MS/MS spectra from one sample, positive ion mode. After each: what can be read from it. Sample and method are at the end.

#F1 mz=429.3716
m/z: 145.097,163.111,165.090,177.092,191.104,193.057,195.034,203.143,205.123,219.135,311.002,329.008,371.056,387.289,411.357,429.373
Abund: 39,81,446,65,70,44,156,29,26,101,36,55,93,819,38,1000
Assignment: Ion formula probably C29H49O2+. A better scan would help confirm this. Observed at 481 s.

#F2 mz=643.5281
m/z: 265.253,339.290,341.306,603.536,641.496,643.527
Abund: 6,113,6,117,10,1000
assignment: C18H33O+,C21H39O3+,C21H41O3+,-,-,C39H72NaO5+ (precursor)
Assignment: Ion formula probably C39H72NaO5+. Observed at 482 s.

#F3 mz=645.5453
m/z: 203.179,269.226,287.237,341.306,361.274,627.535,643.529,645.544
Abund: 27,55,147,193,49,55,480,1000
assignment: C15H23+,C20H29+,C20H31O+,C21H41O3+,C23H37O3+,C41H71O4+ loss of H2O,-,C41H73O5+ (precursor)
Assignment: Ion formula probably C41H73O5+. Observed at 482 s.

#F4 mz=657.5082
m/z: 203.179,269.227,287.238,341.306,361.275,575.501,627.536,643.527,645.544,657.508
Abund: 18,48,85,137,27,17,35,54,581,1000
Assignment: Ion formula probably C39H70NaO6+. This ion alone may not settle the call. Observed at 482 s.

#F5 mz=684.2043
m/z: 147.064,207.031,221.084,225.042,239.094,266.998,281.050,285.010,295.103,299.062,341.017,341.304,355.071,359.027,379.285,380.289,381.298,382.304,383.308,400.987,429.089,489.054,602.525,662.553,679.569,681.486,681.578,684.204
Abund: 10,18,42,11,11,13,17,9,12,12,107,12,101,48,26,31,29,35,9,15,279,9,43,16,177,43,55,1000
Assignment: Likely siloxane background ion. A better scan would help confirm this. Observed at 483 s.

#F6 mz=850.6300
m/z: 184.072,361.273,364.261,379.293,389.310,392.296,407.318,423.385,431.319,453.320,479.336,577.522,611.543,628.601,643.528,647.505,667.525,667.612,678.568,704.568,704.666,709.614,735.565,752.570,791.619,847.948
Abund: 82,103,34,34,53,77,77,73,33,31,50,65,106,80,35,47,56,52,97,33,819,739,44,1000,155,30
assignment: -,C23H37O3+,-,-,-,C27H38NO+,-,C27H51O3+,-,-,-,-,C41H71O3+,-,-,-,C36H76O8P+,-,-,-,-,C47H81O4+,-,C44H81O7P+•,C47H86NO6P+•,-
Assignment: Ion formula probably C49H89NO8P+. A better scan would help confirm this. Observed at 485 s.

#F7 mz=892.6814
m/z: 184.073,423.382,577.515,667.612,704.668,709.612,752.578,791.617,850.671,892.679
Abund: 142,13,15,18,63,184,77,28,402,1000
assignment: C5H15NO4P+,-,-,-,-,-,-,-,C50H93NO7P+ loss of C2H2O,C52H95NO8P+ (precursor)
Assignment: Tentatively the lipid PC 44:5 (C52H94NO8P, [M+H]+). A better scan would help confirm this. Observed at 485 s.

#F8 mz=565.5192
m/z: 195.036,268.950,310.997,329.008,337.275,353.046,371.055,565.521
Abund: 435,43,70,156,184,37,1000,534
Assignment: Ion formula probably C36H69O4+. Some main peaks are unassigned, so the spectrum may be mixed. Observed at 486 s.

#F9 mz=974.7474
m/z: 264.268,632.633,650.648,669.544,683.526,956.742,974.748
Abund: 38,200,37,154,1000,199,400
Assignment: Ion formula probably C54H104NO13+. A better scan would help confirm this. Observed at 488 s.

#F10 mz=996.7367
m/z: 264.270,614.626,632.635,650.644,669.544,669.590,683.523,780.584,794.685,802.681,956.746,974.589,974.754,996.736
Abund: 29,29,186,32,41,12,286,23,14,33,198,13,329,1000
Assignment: Ion formula probably C54H103NNaO13+. This ion alone may not settle the call. Observed at 488 s.

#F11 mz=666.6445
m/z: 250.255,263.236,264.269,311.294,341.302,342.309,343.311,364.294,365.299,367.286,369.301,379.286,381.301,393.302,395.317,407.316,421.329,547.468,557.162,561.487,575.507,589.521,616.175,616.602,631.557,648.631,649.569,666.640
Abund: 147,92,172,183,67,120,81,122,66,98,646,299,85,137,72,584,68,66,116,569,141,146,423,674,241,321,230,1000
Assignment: Probably Cer 42:1;O3, C42H83NO4, as [M+H]+. Observed at 494 s.

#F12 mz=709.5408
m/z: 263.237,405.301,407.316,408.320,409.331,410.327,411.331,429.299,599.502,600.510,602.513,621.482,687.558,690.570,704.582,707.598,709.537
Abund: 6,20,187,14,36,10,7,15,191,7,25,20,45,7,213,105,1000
assignment: -,C25H41O4+,C25H43O4+,-,-,-,-,-,-,-,-,C39H66NaO4+ loss of C4H8O2,-,-,-,-,C43H74NaO6+ (precursor)
Assignment: Ion formula probably C43H74NaO6+. This ion alone may not settle the call. Observed at 494 s.

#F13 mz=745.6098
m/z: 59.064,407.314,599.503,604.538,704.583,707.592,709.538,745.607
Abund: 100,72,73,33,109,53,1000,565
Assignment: Composition C45H81N2O6+; not identified further. This ion alone may not settle the call. Some main peaks are unassigned, so the spectrum may be mixed. Observed at 494 s.

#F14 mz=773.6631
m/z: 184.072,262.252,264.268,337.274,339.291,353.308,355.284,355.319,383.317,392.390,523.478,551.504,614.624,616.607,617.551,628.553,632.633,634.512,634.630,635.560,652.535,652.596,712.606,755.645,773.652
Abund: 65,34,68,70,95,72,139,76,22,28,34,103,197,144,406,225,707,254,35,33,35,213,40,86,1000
assignment: -,C18H32N+,C18H34N+,C21H37O3+,C21H39O3+,C25H39N+•,C21H39O4+,C22H43O3+,-,-,-,C35H67O4+,C42H80NO+,-,-,C37H74NO6+,C42H82NO2+,-,-,C35H75N2O7+,-,-,C42H82NO7+ loss of C2H7NO,-,-
Assignment: Tentatively the lipid HexCer 38:1;O2 (C44H85NO8, [M+NH4]+). Observed at 496 s.

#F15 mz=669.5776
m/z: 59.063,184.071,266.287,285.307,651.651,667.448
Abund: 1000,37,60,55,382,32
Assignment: Composition C39H77N2O6+; not identified further. This ion alone may not settle the call. Observed at 499 s.

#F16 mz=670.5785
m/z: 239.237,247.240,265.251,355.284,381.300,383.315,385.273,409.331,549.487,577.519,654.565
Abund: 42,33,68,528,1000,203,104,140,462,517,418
assignment: C16H31O+,-,C18H33O+,C21H39O4+,C23H41O4+,C23H43O4+,C25H37O3+,C25H45O4+,C35H65O4+,C37H69O4+ loss of C6H7N,-
Assignment: Ion formula probably C43H76NO4+. Observed at 501 s.

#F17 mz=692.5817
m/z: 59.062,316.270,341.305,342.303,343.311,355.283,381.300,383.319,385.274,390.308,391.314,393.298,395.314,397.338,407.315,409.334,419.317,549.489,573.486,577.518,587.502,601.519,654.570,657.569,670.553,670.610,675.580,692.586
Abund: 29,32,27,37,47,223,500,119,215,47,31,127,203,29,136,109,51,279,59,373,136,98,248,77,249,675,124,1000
assignment: -,-,-,-,-,C21H39O4+,C23H41O4+,-,-,-,-,C24H41O4+,C24H43O4+,-,C25H43O4+,C25H45O4+,C26H43O4+,C35H65O4+,C37H65O4+,C37H69O4+,C38H67O4+,C39H69O4+ loss of C3H9NO2,C39H76NO6+ loss of C3H2,C42H75NO4+•,-,-,C42H77NO5+•,C42H78NO6+ (precursor)
Assignment: Ion formula probably C42H78NO6+. A better scan would help confirm this. Observed at 502 s.

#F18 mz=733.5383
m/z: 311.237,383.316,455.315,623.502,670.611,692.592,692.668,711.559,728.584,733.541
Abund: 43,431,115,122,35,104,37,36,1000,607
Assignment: Ion formula probably C45H74NaO6+. This ion alone may not settle the call. Observed at 502 s.

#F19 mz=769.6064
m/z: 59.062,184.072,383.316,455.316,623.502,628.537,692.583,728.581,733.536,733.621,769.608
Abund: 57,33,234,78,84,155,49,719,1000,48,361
assignment: -,-,C23H43O4+,C29H43O4+,-,-,C42H78NO6+ loss of C5H3N,C45H78NO6+ loss of C2H3N,-,-,C47H81N2O6+ (precursor)
Assignment: Ion formula probably C47H81N2O6+. This ion alone may not settle the call. Observed at 502 s.

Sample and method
Species: Rattus norvegicus
Preparation in this study: Lipid extraction from supraspinatus muscle.
Study design: Rats received bilateral rotator cuff tears of the supraspinatus muscle. Muscle lipidomes were profiled at 0, 10, 30 and 60 days after surgery to follow changes over time.
Health: rotator cuff tear
Material: supraspinatus muscle
Time: 30 days after surgery
Setting: right shoulder
Title: Metabolomics Workbench ST000666 - GNPS - Rat Rotator Cuff Lipidomics
Accession: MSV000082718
